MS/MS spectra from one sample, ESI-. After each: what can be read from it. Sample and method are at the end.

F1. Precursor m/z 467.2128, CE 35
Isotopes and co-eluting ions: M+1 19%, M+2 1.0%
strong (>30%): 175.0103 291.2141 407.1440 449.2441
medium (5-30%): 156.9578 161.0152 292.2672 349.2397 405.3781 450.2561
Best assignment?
Tentative composition C20H35O12-. A better scan would help confirm this. Some main peaks are unassigned, so the spectrum may be mixed. tR 2847 s.

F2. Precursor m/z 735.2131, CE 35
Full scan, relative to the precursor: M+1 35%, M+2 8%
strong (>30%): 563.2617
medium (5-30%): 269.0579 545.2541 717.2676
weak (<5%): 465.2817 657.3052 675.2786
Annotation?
Formula candidates: C38H41O11P2- (68% of fragment height). tR 2848 s.

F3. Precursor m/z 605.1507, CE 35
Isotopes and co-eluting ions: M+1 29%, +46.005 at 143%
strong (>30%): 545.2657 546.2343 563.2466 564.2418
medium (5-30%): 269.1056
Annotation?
The ion is C28H29O15-. A better scan would help confirm this. Some main peaks are unassigned, so the spectrum may be mixed. tR 2858 s.

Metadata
Listed for the study as a whole: Petroselinum crispum, blank sample
Mass spectrometer: LTQ-FT (Thermo Fisher Scientific)
Sample: organism: Petroselinum crispum; tissue: shoot; treatment: cultivation shelf grown; cultivar: Paramount
Title: LC-MS analysis of parsley
